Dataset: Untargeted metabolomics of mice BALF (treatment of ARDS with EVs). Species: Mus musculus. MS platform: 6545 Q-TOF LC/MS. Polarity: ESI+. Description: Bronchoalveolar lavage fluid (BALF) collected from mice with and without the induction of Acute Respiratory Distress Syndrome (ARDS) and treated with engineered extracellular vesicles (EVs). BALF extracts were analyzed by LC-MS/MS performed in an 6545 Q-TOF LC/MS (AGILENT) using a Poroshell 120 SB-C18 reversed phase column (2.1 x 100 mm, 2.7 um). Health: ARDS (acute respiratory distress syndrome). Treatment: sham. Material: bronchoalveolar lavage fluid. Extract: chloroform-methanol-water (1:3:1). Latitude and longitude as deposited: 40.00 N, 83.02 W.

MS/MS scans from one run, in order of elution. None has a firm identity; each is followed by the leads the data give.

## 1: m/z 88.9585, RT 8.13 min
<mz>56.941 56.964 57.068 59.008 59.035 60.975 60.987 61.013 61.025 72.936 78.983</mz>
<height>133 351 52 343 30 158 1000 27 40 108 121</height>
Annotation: Reads as inorganic or metal-containing ion. Estimated probability 0.80.

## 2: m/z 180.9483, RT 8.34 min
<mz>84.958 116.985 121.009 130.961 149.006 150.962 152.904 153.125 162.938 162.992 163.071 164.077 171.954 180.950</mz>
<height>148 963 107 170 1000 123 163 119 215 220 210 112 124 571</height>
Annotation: Reads as inorganic or metal-containing ion. Estimated probability 0.80.

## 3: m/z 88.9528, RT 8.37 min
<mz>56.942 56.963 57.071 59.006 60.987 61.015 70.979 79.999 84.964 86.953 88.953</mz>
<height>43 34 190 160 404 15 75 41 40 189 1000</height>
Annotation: Reads as inorganic or metal-containing ion. Estimated probability 0.80.

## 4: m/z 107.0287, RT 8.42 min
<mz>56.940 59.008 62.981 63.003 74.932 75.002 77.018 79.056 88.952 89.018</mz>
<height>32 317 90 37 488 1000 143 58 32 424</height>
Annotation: Mass differences fit H2O to 89.018, CH2O to 77.018, CH4O to 75.002. Formula: undetermined. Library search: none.

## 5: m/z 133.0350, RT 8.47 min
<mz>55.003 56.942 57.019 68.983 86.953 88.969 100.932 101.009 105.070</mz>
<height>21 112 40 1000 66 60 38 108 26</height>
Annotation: Likely magnesium adduct ion: MgC3H9O4+. Estimated probability 0.74.

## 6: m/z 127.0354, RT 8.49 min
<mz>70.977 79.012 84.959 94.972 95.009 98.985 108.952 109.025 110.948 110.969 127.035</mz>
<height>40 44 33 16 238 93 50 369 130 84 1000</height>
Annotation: Likely magnesium adduct ion: MgC3H7N2O2+. This scan alone may not settle the call. Estimated probability 0.64.

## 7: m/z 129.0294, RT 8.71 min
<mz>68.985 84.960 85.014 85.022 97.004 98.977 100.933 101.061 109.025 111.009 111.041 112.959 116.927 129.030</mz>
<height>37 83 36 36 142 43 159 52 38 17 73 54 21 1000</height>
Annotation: Reads as inorganic or metal-containing ion. This scan alone may not settle the call. Estimated probability 0.75.

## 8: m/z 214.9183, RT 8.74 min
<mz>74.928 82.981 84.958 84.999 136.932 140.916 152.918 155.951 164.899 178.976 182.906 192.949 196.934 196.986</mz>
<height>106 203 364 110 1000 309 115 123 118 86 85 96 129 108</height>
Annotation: Reads as inorganic or metal-containing ion. Estimated probability 0.65.

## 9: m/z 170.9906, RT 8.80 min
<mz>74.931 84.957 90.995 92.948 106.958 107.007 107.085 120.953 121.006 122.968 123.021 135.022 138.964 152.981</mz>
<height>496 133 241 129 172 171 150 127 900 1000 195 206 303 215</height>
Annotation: Reads as inorganic or metal-containing ion. Estimated probability 0.80.

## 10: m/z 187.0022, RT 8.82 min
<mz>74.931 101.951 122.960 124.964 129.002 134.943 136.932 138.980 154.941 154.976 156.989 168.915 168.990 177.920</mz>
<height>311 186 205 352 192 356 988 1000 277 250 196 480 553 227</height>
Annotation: Tentative composition C3H8O7P+. This scan alone may not settle the call. Much of the strong signal is not assigned to this ion.

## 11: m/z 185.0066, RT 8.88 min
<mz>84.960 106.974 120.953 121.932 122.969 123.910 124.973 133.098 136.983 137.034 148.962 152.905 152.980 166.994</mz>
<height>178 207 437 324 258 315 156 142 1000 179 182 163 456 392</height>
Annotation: Reads as inorganic or metal-containing ion. Estimated probability 0.65.

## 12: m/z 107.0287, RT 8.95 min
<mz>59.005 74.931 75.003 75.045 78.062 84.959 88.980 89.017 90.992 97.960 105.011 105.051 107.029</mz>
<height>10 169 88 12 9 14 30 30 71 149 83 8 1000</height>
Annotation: Mass differences fit H2O to 89.017, CH4O to 75.003. Formula: undetermined. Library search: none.

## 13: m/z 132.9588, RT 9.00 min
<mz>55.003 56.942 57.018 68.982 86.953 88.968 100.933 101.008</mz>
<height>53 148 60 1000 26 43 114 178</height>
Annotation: Reads as inorganic or metal-containing ion. Estimated probability 0.80.

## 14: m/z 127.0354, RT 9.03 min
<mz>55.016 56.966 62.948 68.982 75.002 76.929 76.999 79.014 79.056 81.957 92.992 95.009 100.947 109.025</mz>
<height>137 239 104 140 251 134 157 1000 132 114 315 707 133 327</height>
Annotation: Likely magnesium adduct ion: MgC3H7N2O2+. This scan alone may not settle the call. Estimated probability 0.69.

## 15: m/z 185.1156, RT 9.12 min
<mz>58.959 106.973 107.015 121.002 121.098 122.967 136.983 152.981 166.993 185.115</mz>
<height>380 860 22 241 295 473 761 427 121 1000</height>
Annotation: Ion formula C8H18NaO3+; adduct and structure open. This ion alone may not settle the call. Much of the strong signal is not assigned to this ion.

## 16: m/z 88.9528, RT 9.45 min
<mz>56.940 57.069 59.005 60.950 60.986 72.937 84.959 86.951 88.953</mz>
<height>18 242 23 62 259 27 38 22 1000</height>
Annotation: Reads as inorganic or metal-containing ion. Estimated probability 0.80.

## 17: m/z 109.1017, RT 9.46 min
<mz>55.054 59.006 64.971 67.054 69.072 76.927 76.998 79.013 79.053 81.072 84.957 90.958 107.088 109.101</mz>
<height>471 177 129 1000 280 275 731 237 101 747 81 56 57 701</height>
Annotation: Tentative composition C8H13+. This scan alone may not settle the call.

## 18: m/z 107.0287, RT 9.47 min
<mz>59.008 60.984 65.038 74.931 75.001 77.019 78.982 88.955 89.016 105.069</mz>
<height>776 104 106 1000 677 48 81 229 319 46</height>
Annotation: Mass differences fit CH4O to 75.001. Formula: undetermined. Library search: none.

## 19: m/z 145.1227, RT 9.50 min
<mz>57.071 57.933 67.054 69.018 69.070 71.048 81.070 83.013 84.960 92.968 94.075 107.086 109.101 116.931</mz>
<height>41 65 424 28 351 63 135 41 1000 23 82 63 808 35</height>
<annotation>"C4H9+ loss of C4H8O2" "" "C5H7+ loss of C3H10O2" "" "C5H9+ loss of C3H8O2" "" "C6H9+ loss of C2H8O2" "" "" "" "" "" "C8H13+ loss of 2 H2O" ""</annotation>
Annotation: Ion formula C8H17O2+; adduct and structure open. This ion alone may not settle the call. Estimated probability 0.96.

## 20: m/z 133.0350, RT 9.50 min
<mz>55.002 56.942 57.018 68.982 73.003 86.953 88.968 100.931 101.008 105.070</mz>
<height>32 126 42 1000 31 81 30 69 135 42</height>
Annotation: Likely magnesium adduct ion: MgC3H9O4+. Estimated probability 0.74.

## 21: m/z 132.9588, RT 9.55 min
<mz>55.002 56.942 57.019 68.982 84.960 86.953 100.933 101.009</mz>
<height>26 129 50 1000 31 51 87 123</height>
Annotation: Reads as inorganic or metal-containing ion. Estimated probability 0.80.

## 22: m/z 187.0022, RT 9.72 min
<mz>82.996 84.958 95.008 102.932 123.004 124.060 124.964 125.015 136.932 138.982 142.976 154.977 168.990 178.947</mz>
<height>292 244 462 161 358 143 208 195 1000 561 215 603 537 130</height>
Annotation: Tentative composition C3H8O7P+. This scan alone may not settle the call. Much of the strong signal is not assigned to this ion.

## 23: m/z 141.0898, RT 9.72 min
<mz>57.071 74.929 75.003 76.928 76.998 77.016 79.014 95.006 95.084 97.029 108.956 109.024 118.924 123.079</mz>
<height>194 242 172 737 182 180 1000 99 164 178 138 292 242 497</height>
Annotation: Mass differences fit H2O to 123.079, CH2O2 to 95.084. Formula: undetermined. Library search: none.

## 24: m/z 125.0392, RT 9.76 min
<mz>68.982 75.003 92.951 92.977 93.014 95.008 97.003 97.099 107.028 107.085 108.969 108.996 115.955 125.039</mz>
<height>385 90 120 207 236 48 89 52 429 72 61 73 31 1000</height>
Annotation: Likely aluminium adduct ion: AlC2H10O4+. Estimated probability 0.79.

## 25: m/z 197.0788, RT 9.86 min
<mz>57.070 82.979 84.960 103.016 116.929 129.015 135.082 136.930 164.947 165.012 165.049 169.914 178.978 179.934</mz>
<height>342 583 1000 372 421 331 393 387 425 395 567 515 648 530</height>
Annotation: Tentative composition C8H14NaO4+. This ion alone may not settle the call. Much of the strong signal is not assigned to this ion.

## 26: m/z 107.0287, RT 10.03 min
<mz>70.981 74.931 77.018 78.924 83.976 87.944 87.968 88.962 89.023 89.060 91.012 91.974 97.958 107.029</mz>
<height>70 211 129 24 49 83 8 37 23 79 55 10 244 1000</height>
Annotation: Mass differences fit CH2O to 77.018. Formula: undetermined. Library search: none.

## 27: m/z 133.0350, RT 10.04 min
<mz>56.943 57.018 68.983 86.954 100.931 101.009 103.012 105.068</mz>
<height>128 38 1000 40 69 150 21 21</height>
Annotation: Likely magnesium adduct ion: MgC3H9O4+. Estimated probability 0.74.

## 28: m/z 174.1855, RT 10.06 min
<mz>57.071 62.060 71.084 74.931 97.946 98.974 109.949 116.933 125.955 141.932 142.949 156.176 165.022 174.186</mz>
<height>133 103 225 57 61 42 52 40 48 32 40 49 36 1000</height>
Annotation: Ion C10H24NO+, likely [M+H]+ of C10H23NO; structure open.

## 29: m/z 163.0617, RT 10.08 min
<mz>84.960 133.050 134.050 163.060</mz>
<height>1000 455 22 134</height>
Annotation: Tentative composition C6H11O5+. Much of the strong signal is not assigned to this ion.
